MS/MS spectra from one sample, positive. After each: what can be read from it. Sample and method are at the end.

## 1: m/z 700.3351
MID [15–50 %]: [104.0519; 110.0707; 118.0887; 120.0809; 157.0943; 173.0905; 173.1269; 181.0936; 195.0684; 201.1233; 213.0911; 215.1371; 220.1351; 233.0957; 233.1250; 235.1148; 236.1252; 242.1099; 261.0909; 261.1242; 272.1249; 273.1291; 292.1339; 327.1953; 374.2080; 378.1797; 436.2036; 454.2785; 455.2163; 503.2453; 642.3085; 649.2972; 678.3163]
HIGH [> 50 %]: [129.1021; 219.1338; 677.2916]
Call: No formula scored well. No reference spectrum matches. Retention 4.2 min.

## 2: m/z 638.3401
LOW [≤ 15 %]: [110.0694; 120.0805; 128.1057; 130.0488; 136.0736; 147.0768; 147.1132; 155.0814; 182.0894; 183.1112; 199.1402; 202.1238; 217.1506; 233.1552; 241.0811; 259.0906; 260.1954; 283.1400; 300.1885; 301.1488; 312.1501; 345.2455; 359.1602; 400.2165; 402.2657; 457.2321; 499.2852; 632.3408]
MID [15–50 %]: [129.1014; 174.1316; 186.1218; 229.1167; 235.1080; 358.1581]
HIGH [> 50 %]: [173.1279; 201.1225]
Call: Fragments with one fitting formula: 130.0488 C5H8NO3+. No formula scored well. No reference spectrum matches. Retention 4.2 min.

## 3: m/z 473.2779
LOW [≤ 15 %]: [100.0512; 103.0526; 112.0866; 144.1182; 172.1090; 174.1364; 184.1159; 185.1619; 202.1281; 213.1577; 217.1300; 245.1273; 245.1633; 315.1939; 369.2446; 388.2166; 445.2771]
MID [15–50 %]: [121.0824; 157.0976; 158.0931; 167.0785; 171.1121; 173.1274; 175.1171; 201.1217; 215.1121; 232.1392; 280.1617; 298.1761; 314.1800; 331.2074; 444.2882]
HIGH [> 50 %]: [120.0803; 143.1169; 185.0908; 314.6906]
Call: No formula scored well. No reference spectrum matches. Retention 4.2 min.

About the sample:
Sample origin: Mus musculus
MS platform: maXis
Preparation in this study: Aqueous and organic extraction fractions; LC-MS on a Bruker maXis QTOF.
This injection: extract: aqueous
Data set: Mouse dataset
